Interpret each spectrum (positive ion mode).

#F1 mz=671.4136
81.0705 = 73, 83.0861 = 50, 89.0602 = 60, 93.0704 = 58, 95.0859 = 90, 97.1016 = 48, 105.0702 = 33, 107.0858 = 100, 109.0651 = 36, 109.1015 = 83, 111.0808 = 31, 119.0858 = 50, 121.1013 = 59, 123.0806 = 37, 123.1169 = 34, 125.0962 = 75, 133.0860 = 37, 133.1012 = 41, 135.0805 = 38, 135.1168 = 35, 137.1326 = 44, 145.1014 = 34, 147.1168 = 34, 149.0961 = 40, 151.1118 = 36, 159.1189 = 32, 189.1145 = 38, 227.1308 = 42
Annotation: Fragments with one fitting formula: 151.1118 C10H15O+, 147.1168 C11H15+, 145.1014 C11H13+, 137.1326 C10H17+, 135.1168 C10H15+, 123.1169 C9H15+, 119.0858 C9H11+, 111.0808 C7H11O+, 109.1015 C8H13+, 109.0651 C7H9O+, 107.0858 C8H11+, 105.0702 C8H9+, 97.1016 C7H13+, 95.0859 C7H11+, 93.0704 C7H9+, 89.0602 C4H9O2+, 83.0861 C6H11+, 81.0705 C6H9+. Often a marker: 89.0602 (polyethylene glycol unit); isomers are possible. No formula scored well. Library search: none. Observed at 5.4 min.

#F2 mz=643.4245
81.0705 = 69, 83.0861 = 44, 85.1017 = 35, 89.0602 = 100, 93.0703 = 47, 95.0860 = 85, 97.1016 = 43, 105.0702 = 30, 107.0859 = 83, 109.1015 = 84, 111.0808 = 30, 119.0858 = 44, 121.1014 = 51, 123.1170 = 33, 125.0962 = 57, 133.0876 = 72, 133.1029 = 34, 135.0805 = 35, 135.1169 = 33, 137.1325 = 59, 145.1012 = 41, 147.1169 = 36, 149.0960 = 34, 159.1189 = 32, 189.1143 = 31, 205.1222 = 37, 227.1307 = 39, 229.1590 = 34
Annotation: Formula candidates: C31H63O13+ (90% of fragment height). Top candidate: [M+H]+ of C31H62O13. Under C31H63O13+: fragment formulas: 229.1590 C16H21O+, 205.1222 C13H17O2+, 147.1169 C11H15+, 145.1012 C11H13+, 137.1325 C10H17+, 135.1169 C10H15+, 123.1170 C9H15+, 119.0858 C9H11+, 111.0808 C7H11O+, 109.1015 C8H13+, 107.0859 C8H11+, 105.0702 C8H9+, 97.1016 C7H13+, 95.0860 C7H11+, 93.0703 C7H9+, 89.0602 C4H9O2+, 85.1017 C6H13+, 83.0861 C6H11+, 81.0705 C6H9+. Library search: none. Observed at 5.4 min.

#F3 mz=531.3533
79.0548 = 11 = C6H7+, 81.0704 = 15 = C6H9+, 83.0861 = 21 = C6H11+, 95.0860 = 11 = C7H11+, 97.1016 = 71 = C7H13+, 107.0858 = 22 = C8H11+, 109.1015 = 17 = C8H13+, 125.0962 = 100, 126.0996 = 9, 127.1118 = 39 = C8H15O+, 143.1067 = 14 = C8H15O2+, 153.0909 = 15, 171.1015 = 20 = C9H15O3+, 189.1120 = 87 = C9H17O4+, 190.1154 = 9, 201.1483 = 31 = C11H21O3+, 227.1275 = 68 = C12H19O4+, 228.1310 = 9, 245.1380 = 33 = C12H21O5+, 343.2476 = 37 = C19H35O5+, 344.2512 = 9, 369.2267 = 34 = C20H33O6+, 370.2301 = 9, 371.2425 = 48 = C20H35O6+, 372.2462 = 12, 387.2374 = 34 = C20H35O7+, 513.3418 = 29 = C28H49O8+, 514.3457 = 12
Annotation: Ion formula probably C28H51O9+. Observed at 5.4 min.

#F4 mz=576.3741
79.0548 = 4, 81.0704 = 5 = C6H9+, 83.0861 = 11 = C6H11+, 93.0703 = 5 = C7H9+, 97.1016 = 36 = C7H13+, 107.0858 = 12 = C8H11+, 109.1015 = 9 = C8H13+, 125.0962 = 56, 126.0995 = 6, 127.1118 = 15 = C8H15O+, 135.0805 = 6, 143.1066 = 5 = C8H15O2+, 153.0909 = 9, 171.1015 = 14 = C9H15O3+, 189.1120 = 62 = C9H17O4+, 190.1154 = 7, 201.1477 = 4, 227.1276 = 100 = C12H19O4+, 228.1310 = 16, 245.1379 = 9 = C12H21O5+, 371.2424 = 65 = C20H35O6+, 372.2458 = 17, 397.2218 = 37, 398.2252 = 11, 415.2323 = 29 = C21H35O8+, 416.2356 = 7, 541.3363 = 28 = C29H49O9+, 542.3392 = 11
Annotation: Ion formula probably C29H54NO10+. Observed at 5.4 min.

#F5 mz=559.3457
79.0548 = 8 = C6H7+, 81.0704 = 10 = C6H9+, 83.0861 = 16 = C6H11+, 89.0602 = 16 = C4H9O2+, 93.0703 = 7 = C7H9+, 95.0860 = 8 = C7H11+, 97.1016 = 52 = C7H13+, 107.0858 = 17 = C8H11+, 109.1015 = 15 = C8H13+, 125.0962 = 75, 126.0995 = 8, 127.1118 = 19 = C8H15O+, 133.0859 = 10, 135.0805 = 9, 153.0909 = 12, 171.1014 = 16 = C9H15O3+, 189.1120 = 77 = C9H17O4+, 190.1153 = 9, 227.1276 = 100 = C12H19O4+, 228.1310 = 15, 245.1378 = 11 = C12H21O5+, 371.2425 = 54 = C20H35O6+, 372.2459 = 14, 397.2217 = 34 = C21H33O7+, 398.2250 = 10, 415.2323 = 25 = C21H35O8+, 541.3358 = 18 = C29H49O9+, 542.3395 = 8
Annotation: Ion formula probably C29H51O10+. Observed at 5.4 min.

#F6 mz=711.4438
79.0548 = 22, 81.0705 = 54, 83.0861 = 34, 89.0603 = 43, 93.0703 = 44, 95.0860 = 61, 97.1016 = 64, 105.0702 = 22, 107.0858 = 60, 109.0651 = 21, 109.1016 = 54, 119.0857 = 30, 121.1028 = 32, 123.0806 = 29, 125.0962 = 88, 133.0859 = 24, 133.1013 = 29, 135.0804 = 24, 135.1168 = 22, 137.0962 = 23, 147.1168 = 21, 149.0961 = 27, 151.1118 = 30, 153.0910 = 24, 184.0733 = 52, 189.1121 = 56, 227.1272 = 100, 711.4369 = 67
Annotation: Formula candidates: C35H68O12P+ (96% of fragment height). Top candidate: [M+H]+ of C35H67O12P. Under C35H68O12P+: fragments: 227.1272 C12H19O4+, 189.1121 C9H17O4+, 151.1118 C10H15O+, 147.1168 C11H15+, 137.0962 C9H13O+, 135.1168 C10H15+, 119.0857 C9H11+, 109.1016 C8H13+, 109.0651 C7H9O+, 107.0858 C8H11+, 105.0702 C8H9+, 97.1016 C7H13+, 95.0860 C7H11+, 93.0703 C7H9+, 89.0603 C4H9O2+, 83.0861 C6H11+, 81.0705 C6H9+, 79.0548 C6H7+. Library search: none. Observed at 5.4 min.

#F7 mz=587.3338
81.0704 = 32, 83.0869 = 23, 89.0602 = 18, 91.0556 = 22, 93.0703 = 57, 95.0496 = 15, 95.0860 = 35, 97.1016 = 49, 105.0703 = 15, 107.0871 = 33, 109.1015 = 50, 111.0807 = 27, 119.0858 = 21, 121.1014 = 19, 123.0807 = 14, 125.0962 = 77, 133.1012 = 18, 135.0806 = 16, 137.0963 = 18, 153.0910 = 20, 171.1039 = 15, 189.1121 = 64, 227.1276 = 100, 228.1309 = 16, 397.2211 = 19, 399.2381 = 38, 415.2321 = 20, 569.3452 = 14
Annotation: Fragments with one fitting formula: 137.0963 C9H13O+, 119.0858 C9H11+, 111.0807 C7H11O+, 109.1015 C8H13+, 105.0703 C8H9+, 97.1016 C7H13+, 95.0860 C7H11+, 95.0496 C6H7O+, 93.0703 C7H9+, 89.0602 C4H9O2+, 81.0704 C6H9+. Often a marker: 89.0602 (polyethylene glycol unit); isomers are possible. No formula scored well. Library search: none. Observed at 5.4 min.

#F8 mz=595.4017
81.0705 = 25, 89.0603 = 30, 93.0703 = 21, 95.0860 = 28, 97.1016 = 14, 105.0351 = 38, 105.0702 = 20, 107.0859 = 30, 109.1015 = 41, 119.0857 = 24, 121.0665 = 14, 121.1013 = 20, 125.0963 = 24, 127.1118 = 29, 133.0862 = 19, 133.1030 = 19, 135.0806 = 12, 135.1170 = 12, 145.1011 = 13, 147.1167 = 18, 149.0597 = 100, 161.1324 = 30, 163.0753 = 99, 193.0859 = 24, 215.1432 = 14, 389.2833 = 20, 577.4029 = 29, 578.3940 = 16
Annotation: Fragments with one fitting formula: 161.1324 C12H17+, 147.1167 C11H15+, 145.1011 C11H13+, 135.1170 C10H15+, 127.1118 C8H15O+, 119.0857 C9H11+, 109.1015 C8H13+, 107.0859 C8H11+, 105.0702 C8H9+, 97.1016 C7H13+, 95.0860 C7H11+, 93.0703 C7H9+, 89.0603 C4H9O2+, 81.0705 C6H9+. Often a marker: 89.0603 (polyethylene glycol unit); isomers are possible. No formula scored well. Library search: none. Observed at 5.4 min.

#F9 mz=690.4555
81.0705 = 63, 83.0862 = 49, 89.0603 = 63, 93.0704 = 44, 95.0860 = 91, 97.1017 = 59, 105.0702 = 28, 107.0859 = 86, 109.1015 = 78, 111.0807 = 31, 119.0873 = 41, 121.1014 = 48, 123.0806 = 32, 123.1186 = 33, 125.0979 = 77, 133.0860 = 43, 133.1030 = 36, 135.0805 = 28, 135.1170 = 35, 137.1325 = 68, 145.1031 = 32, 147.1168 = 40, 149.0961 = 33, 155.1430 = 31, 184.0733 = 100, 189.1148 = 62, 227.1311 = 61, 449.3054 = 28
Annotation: Fragments with one fitting formula: 155.1430 C10H19O+, 147.1168 C11H15+, 137.1325 C10H17+, 135.1170 C10H15+, 111.0807 C7H11O+, 109.1015 C8H13+, 107.0859 C8H11+, 105.0702 C8H9+, 97.1017 C7H13+, 95.0860 C7H11+, 93.0704 C7H9+, 89.0603 C4H9O2+, 83.0862 C6H11+, 81.0705 C6H9+. Often a marker: 89.0603 (polyethylene glycol unit); isomers are possible. Formula candidates: C39H64NO9+ (82% of fragment height). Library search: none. Observed at 5.4 min.

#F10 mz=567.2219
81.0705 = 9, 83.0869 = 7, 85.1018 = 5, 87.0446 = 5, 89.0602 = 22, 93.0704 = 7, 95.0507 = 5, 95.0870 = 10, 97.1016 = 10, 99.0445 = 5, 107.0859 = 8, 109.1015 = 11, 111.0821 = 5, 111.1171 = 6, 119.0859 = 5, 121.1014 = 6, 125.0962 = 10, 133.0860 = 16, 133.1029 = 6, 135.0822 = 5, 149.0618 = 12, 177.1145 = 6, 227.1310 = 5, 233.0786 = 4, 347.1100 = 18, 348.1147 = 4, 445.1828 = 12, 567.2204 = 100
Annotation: Fragments with one fitting formula: 119.0859 C9H11+, 111.1171 C8H15+, 109.1015 C8H13+, 107.0859 C8H11+, 99.0445 C5H7O2+, 97.1016 C7H13+, 93.0704 C7H9+, 89.0602 C4H9O2+, 87.0446 C4H7O2+, 85.1018 C6H13+, 81.0705 C6H9+. Often a marker: 89.0602 (polyethylene glycol unit); isomers are possible. No formula scored well. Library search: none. Observed at 5.4 min.

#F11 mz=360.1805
105.0338 = 42 = C7H5O+, 106.0372 = 3, 163.0752 = 100 = C10H11O2+, 164.0786 = 12
Annotation: Tentatively Di(propylene glycol) dibenzoate, CC(COCC(C)OC(=O)c1ccccc1)OC(=O)c1ccccc1 (C20H22O5, [M+NH4]+). Observed at 5.4 min.
Structure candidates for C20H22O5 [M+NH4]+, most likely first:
Di(propylene glycol) dibenzoate, CC(COCC(C)OC(=O)c1ccccc1)OC(=O)c1ccccc1 63%
2-(2-benzoyloxypropoxy)propyl benzoate, CC(COC(=O)c1ccccc1)OCC(C)OC(=O)c1ccccc1 14%
2-(1-benzoyloxypropan-2-yloxy)propyl benzoate, CC(COC(=O)c1ccccc1)OC(C)COC(=O)c1ccccc1 6%
3-(3-benzoyloxypropoxy)propyl benzoate, O=C(OCCCOCCCOC(=O)c1ccccc1)c1ccccc1 4%
something else 13%

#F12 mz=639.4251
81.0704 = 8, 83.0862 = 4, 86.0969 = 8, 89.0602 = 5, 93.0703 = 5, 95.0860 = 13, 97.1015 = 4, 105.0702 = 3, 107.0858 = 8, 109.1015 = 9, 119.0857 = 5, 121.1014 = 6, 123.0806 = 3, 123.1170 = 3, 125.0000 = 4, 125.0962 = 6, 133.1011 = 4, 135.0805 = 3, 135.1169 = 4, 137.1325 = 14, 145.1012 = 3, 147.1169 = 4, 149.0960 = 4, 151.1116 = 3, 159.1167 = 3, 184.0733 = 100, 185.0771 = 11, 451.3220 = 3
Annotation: Fragments with one fitting formula: 137.1325 C10H17+, 109.1015 C8H13+, 107.0858 C8H11+, 95.0860 C7H11+, 93.0703 C7H9+, 86.0969 C5H12N+, 81.0704 C6H9+. No formula scored well. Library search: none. Observed at 5.4 min.

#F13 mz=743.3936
79.0548 = 4 = C6H7+, 81.0704 = 14 = C6H9+, 83.0861 = 16 = C6H11+, 85.1017 = 8 = C6H13+, 89.0602 = 4 = C4H9O2+, 93.0703 = 4 = C7H9+, 95.0860 = 17 = C7H11+, 97.1016 = 40 = C7H13+, 107.0858 = 11 = C8H11+, 109.1015 = 12 = C8H13+, 123.1169 = 5 = C9H15+, 125.0962 = 50, 126.0995 = 5, 133.0859 = 3, 135.0804 = 5, 143.1066 = 4, 153.0909 = 7, 171.1014 = 9 = C9H15O3+, 189.1120 = 40 = C9H17O4+, 190.1154 = 4, 227.1275 = 28 = C12H19O4+, 228.1308 = 4, 239.2368 = 4 = C16H31O+, 245.1379 = 3, 313.2733 = 7 = C19H37O3+, 483.3677 = 100 = C28H51O6+, 484.3711 = 36, 485.3749 = 5
Annotation: Tentatively the lipid PI 25:1;O2 (C34H63O15P, [M+H]+). This scan alone may not settle the call. Observed at 5.4 min.

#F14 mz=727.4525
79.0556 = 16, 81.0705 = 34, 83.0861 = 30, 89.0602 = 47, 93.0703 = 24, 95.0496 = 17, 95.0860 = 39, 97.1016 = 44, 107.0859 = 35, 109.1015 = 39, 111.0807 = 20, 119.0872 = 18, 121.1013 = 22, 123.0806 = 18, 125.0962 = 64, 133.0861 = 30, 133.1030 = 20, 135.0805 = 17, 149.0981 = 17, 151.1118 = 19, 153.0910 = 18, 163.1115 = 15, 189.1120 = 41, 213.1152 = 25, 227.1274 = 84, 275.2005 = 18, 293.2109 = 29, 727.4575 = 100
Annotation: Fragments with one fitting formula: 151.1118 C10H15O+, 111.0807 C7H11O+, 109.1015 C8H13+, 107.0859 C8H11+, 97.1016 C7H13+, 95.0860 C7H11+, 95.0496 C6H7O+, 93.0703 C7H9+, 89.0602 C4H9O2+, 83.0861 C6H11+, 81.0705 C6H9+. Often a marker: 89.0602 (polyethylene glycol unit); isomers are possible. Formula candidates: C41H63N2O9+ (96% of fragment height). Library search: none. Observed at 5.4 min.

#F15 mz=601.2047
81.0704 = 6 = C6H9+, 83.0861 = 4 = C6H11+, 85.1017 = 5 = C6H13+, 87.0445 = 5 = C4H7O2+, 89.0602 = 33 = C4H9O2+, 93.0703 = 5 = C7H9+, 95.0495 = 4 = C6H7O+, 95.0860 = 8 = C7H11+, 97.1016 = 6 = C7H13+, 107.0858 = 7 = C8H11+, 109.1015 = 7 = C8H13+, 111.0820 = 4, 119.0858 = 4 = C9H11+, 121.1014 = 5, 125.0961 = 8, 133.0860 = 21, 133.1028 = 5, 151.1116 = 5 = C10H15O+, 177.1121 = 7 = C8H17O4+, 189.1146 = 5, 227.1272 = 9 = C12H19O4+, 233.0782 = 40 = C11H14NaO4+, 234.0816 = 5, 381.0941 = 18 = C19H18NaO7+, 382.0974 = 5, 479.1675 = 9 = C25H28NaO8+, 480.1700 = 3, 601.2041 = 100 = precursor
Annotation: Likely formula C32H34O10 ([M+Na]+, ion C32H34NaO10+). This ion alone may not settle the call. Observed at 5.4 min.

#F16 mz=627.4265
81.0705 = 64 = C6H9+, 83.0861 = 33 = C6H11+, 89.0602 = 27, 93.0703 = 42 = C7H9+, 95.0860 = 97 = C7H11+, 97.1016 = 26 = C7H13+, 105.0702 = 28 = C8H9+, 107.0859 = 63 = C8H11+, 109.1015 = 70 = C8H13+, 119.0857 = 28 = C9H11+, 121.1014 = 38, 123.1170 = 30 = C9H15+, 125.0962 = 34, 127.1118 = 24 = C8H15O+, 133.1011 = 28, 135.0804 = 27, 135.1169 = 27 = C10H15+, 137.1325 = 100 = C10H17+, 145.1010 = 22 = C11H13+, 147.1168 = 25 = C11H15+, 155.1430 = 44 = C10H19O+, 215.1434 = 23 = C15H19O+, 229.1586 = 35 = C16H21O+, 435.3257 = 30 = C30H43O2+, 453.3363 = 23 = C30H45O3+, 609.4155 = 45 = C38H57O6+, 610.4185 = 23, 611.4302 = 24
Annotation: Ion formula probably C38H59O7+. Observed at 5.5 min.

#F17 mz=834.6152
83.0861 = 3, 85.1017 = 23 = C6H13+, 87.0446 = 17 = C4H7O2+, 89.0602 = 100 = C4H9O2+, 90.0635 = 4, 97.1016 = 4, 99.1173 = 4, 111.1171 = 3, 113.1327 = 3, 117.0912 = 13 = C6H13O2+, 127.1481 = 2, 131.0703 = 5 = C6H11O3+, 133.0859 = 64, 134.0892 = 4, 161.1171 = 3, 175.0965 = 3, 177.1120 = 21 = C8H17O4+, 183.2106 = 3, 184.0731 = 2, 221.1380 = 5 = C10H21O5+, 271.2627 = 3, 315.2892 = 3, 447.3468 = 3, 834.6200 = 3 = precursor
Annotation: [M+NH4]+ of C41H84O15; a weak lead is CCCCCCCCCCCCCOCCOCCOCCOCCOCCOCCOCCOCCOCCOCCOCCOCCOCCOCCO or something close to it. Observed at 5.5 min.
Structure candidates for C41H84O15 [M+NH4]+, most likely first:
CCCCCCCCCCCCCOCCOCCOCCOCCOCCOCCOCCOCCOCCOCCOCCOCCOCCOCCO 37%
CC(C)CCCCCCCCCCOCCOCCOCCOCCOCCOCCOCCOCCOCCOCCOCCOCCOCCOCCO 5%
something else 58%

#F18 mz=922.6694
83.0860 = 3, 85.1017 = 21 = C6H13+, 87.0446 = 20 = C4H7O2+, 89.0602 = 100 = C4H9O2+, 90.0635 = 4, 95.0860 = 3, 97.1016 = 4 = C7H13+, 99.1172 = 4 = C7H15+, 107.0705 = 2, 111.1172 = 3, 113.1327 = 3, 117.0912 = 13 = C6H13O2+, 125.0964 = 2, 127.1482 = 2, 131.0703 = 6 = C6H11O3+, 133.0859 = 63, 134.0894 = 4, 161.1171 = 3, 175.0969 = 3, 177.1120 = 19 = C8H17O4+, 183.2106 = 5 = C13H27+, 221.1377 = 3, 271.2629 = 2, 309.2783 = 4, 315.2888 = 2, 447.3470 = 3, 922.6768 = 2 = precursor
Annotation: Likely formula C45H92O17 ([M+NH4]+, ion C45H96NO17+). Observed at 5.5 min.
Structure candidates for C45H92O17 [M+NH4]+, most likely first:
CCCCCCCCCCOCC(C)OCC(C)OCC(C)OCCOCCOCCOCCOCCOCCOCCOCCOCCOCCOCCOCCOCCO (in silico) 17%
something else 83%

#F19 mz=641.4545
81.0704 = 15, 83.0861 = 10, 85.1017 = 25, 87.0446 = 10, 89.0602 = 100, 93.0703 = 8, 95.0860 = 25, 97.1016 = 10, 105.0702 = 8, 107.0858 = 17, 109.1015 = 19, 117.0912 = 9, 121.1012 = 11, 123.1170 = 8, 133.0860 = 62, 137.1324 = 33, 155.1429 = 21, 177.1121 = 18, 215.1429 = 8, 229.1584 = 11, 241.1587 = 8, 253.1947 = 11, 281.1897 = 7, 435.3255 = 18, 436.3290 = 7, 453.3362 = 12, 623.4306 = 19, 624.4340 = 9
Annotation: Fragments with one fitting formula: 155.1429 C10H19O+, 137.1324 C10H17+, 123.1170 C9H15+, 117.0912 C6H13O2+, 109.1015 C8H13+, 107.0858 C8H11+, 105.0702 C8H9+, 97.1016 C7H13+, 95.0860 C7H11+, 93.0703 C7H9+, 89.0602 C4H9O2+, 87.0446 C4H7O2+, 85.1017 C6H13+, 83.0861 C6H11+, 81.0704 C6H9+. Often a marker: 89.0602 (polyethylene glycol unit); isomers are possible. No formula scored well. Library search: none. Observed at 5.5 min.

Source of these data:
Listed for the study as a whole: Homo sapiens, environmental samples
Acquired on: Orbitrap (Q-Exactive)
Preparation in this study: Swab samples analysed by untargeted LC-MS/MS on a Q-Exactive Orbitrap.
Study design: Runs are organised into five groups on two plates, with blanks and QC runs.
Sample: material: swab
